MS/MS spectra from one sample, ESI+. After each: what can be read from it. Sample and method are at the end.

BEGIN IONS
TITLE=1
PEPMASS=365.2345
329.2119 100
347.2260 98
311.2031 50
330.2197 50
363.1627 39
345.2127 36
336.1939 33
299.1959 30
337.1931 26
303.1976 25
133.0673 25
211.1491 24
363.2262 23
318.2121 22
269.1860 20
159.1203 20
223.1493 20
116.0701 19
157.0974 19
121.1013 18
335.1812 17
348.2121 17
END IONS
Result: Ion formula C21H33O5+; adduct and structure open. Retention 3.6 min.

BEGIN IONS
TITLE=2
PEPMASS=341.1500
341.1516 100
217.0735 37
147.0665 7 C6H11O4+ (loss of C11H11N2Na)
131.0739 3
339.1453 3
165.0486 3
218.0758 3
139.0528 3
236.1186 3
194.1175 3
333.2025 2
87.1000 2
163.0779 2 C10H11O2+ (loss of C7H11N2NaO2)
183.1245 2
339.2116 2
323.2107 2
126.0887 2 C5H13NNaO+
157.0593 2 C4H10N2NaO3+ (loss of C13H12O)
134.0630 2
154.1344 2
233.0987 2
271.1706 2
END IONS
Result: Likely formula C17H22N2O4 ([M+Na]+, ion C17H22N2NaO4+). Another ion of the same compound would help confirm this. Retention 3.6 min.

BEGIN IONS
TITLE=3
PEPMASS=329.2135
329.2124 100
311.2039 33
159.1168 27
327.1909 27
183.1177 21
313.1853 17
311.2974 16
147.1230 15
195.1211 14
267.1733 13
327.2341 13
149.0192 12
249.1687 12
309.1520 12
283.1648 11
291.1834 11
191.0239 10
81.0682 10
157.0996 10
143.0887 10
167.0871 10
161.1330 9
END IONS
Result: Best ion formula, uncertain: C21H29O3+. Retention 3.6 min.

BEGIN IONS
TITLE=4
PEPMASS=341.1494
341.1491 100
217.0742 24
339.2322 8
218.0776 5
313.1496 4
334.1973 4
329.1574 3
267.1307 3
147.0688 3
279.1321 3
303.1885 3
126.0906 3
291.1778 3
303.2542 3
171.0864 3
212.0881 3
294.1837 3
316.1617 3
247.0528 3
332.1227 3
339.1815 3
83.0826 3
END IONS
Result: Best ion formula, uncertain: C17H22N2NaO4+. Another ion of the same compound would help confirm this. Retention 3.6 min.

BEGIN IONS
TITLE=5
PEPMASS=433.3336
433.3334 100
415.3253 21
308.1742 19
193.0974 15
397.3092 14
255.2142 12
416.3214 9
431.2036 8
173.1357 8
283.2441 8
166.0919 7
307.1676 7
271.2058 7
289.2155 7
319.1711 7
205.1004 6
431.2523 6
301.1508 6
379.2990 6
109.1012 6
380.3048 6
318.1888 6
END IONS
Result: Ion formula C27H45O4+; adduct and structure open. Retention 3.6 min.

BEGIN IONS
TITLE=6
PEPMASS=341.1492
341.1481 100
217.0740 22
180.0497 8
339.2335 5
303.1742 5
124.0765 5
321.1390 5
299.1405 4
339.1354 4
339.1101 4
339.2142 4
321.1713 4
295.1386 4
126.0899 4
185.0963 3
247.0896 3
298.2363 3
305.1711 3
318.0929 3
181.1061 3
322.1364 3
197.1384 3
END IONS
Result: Best ion formula, uncertain: C17H22N2NaO4+. Another ion of the same compound would help confirm this. Retention 3.6 min.

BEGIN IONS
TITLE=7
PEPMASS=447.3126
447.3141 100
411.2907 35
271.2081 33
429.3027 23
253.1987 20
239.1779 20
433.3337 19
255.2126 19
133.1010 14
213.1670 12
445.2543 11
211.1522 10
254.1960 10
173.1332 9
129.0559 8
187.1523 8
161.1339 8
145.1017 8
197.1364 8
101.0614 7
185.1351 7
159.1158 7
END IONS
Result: Neutral losses: H2O to 429.3027, 2 H2O to 411.2907. Formula: undetermined. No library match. Retention 3.7 min.

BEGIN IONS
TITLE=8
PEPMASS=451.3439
433.3318 100 C27H45O4+ (loss of H2O)
434.3350 21
449.3260 17
431.3151 11
271.2045 9
159.1200 8
433.2064 8
180.1031 7
253.1993 7
269.1941 6
375.1240 6
329.1796 6
120.0831 6
431.2402 5
289.2173 5 C19H29O2+ (loss of C8H18O3)
287.1985 5
161.1372 5
213.1655 5 C16H21+
308.1158 5
327.2138 5
272.2064 5
434.2791 5
END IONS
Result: Best ion formula, uncertain: C27H47O5+. Retention 3.7 min.

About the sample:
Organism: Mus musculus
MS platform: maXis
Preparation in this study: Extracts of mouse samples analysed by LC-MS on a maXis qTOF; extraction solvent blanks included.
Run details: model: MUP-uPA; genotype: Cd8a knockout
Dataset: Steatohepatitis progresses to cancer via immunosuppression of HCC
Keywords: HCC, NAFLD, NASH
